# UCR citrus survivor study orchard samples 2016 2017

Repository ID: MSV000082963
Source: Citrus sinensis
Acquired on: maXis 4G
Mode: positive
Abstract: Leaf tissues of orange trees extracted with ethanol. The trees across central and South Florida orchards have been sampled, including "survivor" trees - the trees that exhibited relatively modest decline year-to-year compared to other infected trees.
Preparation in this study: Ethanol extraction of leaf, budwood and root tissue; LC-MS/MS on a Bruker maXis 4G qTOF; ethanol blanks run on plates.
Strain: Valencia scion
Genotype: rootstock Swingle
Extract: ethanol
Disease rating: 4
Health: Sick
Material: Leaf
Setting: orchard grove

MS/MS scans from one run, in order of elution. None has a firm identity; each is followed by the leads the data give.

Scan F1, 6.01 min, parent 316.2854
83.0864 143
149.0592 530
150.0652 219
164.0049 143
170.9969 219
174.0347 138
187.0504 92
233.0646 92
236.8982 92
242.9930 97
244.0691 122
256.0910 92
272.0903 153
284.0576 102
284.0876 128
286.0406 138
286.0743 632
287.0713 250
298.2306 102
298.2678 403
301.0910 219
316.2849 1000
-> The ion is C18H38NO3+. A better scan would help confirm this.

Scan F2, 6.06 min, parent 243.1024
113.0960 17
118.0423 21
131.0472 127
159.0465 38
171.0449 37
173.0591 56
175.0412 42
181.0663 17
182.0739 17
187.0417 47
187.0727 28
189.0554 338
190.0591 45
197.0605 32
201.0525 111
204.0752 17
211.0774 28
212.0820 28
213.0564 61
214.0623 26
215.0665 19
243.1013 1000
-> The ion is C15H15O3+. A better scan would help confirm this.

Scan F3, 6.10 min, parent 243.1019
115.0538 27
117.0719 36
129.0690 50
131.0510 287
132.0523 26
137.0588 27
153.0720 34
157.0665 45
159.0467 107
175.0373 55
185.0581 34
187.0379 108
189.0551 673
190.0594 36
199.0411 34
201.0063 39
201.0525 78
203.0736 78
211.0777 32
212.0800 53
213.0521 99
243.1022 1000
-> The ion is C15H15O3+. A better scan would help confirm this.

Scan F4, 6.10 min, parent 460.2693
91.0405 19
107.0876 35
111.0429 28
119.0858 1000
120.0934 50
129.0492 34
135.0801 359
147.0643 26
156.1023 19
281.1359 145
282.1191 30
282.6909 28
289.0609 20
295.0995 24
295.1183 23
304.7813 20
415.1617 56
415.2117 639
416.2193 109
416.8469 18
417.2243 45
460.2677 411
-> Best ion formula, uncertain: C26H38NO6+.
Peak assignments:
460.2677 = C26H38NO6+ precursor
416.2193 = C24H32O6+•
415.2117 = C24H31O6+ (C2H7N lost)
135.0801 = C9H11O+
119.0858 = C9H11+

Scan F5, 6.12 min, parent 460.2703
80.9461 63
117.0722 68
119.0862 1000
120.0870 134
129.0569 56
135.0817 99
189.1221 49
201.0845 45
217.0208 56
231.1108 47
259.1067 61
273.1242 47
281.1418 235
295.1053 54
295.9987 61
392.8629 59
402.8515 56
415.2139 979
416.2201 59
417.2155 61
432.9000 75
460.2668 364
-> Neutral losses: C2H7N to 415.2139. By mass alone: 119.0862 C9H11+. Candidate ion formulas, none certain: C26H38NO6+ 0.41.

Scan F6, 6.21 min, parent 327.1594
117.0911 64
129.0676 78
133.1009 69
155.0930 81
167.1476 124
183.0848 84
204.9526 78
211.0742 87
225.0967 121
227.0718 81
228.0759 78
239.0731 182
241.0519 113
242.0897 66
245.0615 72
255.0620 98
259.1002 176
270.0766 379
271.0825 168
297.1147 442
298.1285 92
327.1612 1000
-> C20H23O4+; most likely C20H22O4 as [M+H]+. No structure assigned.

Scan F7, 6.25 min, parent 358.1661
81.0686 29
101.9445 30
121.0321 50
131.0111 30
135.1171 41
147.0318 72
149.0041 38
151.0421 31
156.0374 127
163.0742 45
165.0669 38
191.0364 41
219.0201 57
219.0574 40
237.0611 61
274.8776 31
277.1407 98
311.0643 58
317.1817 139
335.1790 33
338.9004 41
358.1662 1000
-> Best ion formula, uncertain: C20H24NO5+. A better scan would help confirm this.

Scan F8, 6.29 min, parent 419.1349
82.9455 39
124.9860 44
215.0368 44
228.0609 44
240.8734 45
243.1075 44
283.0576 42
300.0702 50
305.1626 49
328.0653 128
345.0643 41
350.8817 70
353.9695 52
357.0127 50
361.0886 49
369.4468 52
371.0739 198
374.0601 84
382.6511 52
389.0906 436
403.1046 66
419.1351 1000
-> Best ion formula, uncertain: C21H23O9+.

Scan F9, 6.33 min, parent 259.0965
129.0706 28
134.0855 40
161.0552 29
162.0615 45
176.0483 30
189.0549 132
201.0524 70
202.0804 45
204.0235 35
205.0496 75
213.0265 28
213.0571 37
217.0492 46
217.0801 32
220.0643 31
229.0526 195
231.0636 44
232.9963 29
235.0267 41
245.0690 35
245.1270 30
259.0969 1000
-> The ion is C15H15O4+.

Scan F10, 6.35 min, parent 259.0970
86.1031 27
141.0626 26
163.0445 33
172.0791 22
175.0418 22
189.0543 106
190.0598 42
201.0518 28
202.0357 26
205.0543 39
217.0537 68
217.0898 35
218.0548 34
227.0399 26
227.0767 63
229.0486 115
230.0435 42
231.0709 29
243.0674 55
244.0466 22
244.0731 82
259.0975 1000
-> The ion is C15H15O4+.

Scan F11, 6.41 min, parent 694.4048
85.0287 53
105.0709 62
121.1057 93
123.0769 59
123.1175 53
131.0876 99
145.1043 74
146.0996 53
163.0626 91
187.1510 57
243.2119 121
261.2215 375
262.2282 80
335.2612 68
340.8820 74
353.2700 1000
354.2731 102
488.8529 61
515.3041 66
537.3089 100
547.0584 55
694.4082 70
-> By mass alone: 123.1175 C9H15+, 85.0287 C4H5O2+.

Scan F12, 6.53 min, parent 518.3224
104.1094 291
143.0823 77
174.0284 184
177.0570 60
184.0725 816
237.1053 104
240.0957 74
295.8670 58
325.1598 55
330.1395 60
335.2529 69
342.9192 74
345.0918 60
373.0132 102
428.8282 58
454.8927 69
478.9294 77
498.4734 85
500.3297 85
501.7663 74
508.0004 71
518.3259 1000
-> Best ion formula, uncertain: C24H50NNaO7P+.
Peak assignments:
518.3259 = C24H50NNaO7P+ precursor
184.0725 = C9H12O4+•

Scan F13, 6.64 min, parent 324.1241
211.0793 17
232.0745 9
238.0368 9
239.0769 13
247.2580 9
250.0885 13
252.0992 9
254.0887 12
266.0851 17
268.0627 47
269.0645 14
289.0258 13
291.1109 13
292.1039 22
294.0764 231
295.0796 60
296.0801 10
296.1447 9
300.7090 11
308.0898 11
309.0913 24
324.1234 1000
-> The ion is C19H18NO4+. A better scan would help confirm this.
Peak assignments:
324.1234 = C19H18NO4+ precursor
294.0764 = C17H12NO4+ (C2H6 lost)

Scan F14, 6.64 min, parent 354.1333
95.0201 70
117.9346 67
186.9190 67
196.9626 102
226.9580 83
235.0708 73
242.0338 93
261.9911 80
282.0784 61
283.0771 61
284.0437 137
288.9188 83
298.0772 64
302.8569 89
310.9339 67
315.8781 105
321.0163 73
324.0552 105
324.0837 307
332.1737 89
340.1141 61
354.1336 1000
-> Best ion formula, uncertain: C20H20NO5+. A better scan would help confirm this.

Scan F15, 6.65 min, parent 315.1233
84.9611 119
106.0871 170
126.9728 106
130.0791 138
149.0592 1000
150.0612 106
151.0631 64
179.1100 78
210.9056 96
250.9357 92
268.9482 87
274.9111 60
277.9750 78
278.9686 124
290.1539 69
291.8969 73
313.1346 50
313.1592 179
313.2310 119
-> Best ion formula, uncertain: C18H19O5+. A better scan would help confirm this.

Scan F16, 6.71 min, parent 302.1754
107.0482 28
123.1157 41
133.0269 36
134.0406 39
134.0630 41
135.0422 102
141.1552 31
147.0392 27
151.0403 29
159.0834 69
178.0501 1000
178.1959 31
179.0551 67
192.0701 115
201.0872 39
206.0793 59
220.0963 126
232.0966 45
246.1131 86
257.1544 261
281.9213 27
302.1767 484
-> C18H24NO3+; most likely C18H23NO3 as [M+H]+. No structure assigned. A better scan would help confirm this.
Peak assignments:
302.1767 = C18H24NO3+ precursor
257.1544 = C17H21O2+ (CH3NO lost)
246.1131 = C14H16NO3+ (C4H8 lost)
232.0966 = C13H14NO3+ (C5H10 lost)
220.0963 = C12H14NO3+ (C6H10 lost)
178.0501 = C9H8NO3+

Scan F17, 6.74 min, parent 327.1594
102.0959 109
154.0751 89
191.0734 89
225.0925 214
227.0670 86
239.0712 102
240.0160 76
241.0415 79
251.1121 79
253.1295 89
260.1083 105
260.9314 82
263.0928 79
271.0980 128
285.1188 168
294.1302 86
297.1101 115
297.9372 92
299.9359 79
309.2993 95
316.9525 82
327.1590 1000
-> C20H23O4+; most likely C20H22O4 as [M+H]+. No structure assigned.

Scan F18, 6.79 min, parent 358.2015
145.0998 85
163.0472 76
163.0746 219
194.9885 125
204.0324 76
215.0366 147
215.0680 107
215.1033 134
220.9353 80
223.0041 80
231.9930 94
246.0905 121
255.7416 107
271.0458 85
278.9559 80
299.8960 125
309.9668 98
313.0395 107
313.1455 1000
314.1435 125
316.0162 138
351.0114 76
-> Best ion formula, uncertain: C21H28NO4+.

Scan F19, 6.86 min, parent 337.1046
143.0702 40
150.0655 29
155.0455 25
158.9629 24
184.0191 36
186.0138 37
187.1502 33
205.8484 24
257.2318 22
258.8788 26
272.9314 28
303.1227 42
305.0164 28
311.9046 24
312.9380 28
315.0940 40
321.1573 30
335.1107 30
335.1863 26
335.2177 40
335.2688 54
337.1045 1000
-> Best ion formula, uncertain: C18H18NaO5+. Another ion of the same compound would help confirm this.

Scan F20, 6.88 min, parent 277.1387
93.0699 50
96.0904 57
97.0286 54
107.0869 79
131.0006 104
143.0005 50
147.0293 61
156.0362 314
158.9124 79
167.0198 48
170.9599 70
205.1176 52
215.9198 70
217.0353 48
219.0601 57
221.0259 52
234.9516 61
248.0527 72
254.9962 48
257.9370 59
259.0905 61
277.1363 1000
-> By mass alone: 147.0293 C5H7O5+, 97.0286 C5H5O2+, 93.0699 C7H9+.

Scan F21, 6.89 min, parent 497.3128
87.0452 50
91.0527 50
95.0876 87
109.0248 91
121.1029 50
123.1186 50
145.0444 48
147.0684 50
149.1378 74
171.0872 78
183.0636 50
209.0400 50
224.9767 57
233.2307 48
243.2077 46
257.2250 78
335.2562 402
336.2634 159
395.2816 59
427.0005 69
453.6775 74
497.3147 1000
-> Best ion formula, uncertain: C27H45O8+. A better scan would help confirm this.

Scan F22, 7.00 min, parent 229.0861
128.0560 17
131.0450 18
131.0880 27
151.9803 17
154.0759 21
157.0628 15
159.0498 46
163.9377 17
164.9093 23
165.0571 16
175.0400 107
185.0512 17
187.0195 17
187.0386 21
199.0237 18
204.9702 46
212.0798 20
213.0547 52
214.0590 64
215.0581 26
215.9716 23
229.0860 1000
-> The ion is C14H13O3+.
